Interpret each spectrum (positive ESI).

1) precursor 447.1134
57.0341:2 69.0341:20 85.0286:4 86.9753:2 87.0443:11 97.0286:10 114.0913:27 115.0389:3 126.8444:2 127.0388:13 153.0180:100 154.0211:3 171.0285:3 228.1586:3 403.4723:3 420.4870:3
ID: Small ions: 127.0388 C6H7O3+, 114.0913 C6H12NO+, 97.0286 C5H5O2+, 87.0443 C4H7O2+, 69.0341 C4H5O+. Observed at 170 s.

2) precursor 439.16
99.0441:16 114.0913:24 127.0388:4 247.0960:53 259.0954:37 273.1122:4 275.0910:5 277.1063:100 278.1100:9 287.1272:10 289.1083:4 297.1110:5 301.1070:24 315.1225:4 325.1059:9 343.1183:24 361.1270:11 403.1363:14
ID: Small ions: 114.0913 C6H12NO+, 99.0441 C5H7O2+. Observed at 171 s.

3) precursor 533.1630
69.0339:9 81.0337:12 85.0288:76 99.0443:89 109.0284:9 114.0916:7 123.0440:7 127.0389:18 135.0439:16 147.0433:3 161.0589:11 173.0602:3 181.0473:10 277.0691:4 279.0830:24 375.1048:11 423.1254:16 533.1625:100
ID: Small ions: 127.0389 C6H7O3+, 123.0440 C7H7O2+, 114.0916 C6H12NO+, 109.0284 C6H5O2+, 99.0443 C5H7O2+, 85.0288 C4H5O2+, 81.0337 C5H5O+, 69.0339 C4H5O+. Observed at 171 s.

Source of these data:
Species: Euphorbiaceae
Acquired on: Q-Exactive Plus
Preparation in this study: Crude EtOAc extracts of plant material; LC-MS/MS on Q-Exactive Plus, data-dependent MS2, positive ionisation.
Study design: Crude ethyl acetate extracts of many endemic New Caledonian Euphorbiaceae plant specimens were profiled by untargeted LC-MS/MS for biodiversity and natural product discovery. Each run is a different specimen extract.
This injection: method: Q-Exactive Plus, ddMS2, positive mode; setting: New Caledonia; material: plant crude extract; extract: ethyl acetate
Study: New Caledonian Euphorbiaceae part2
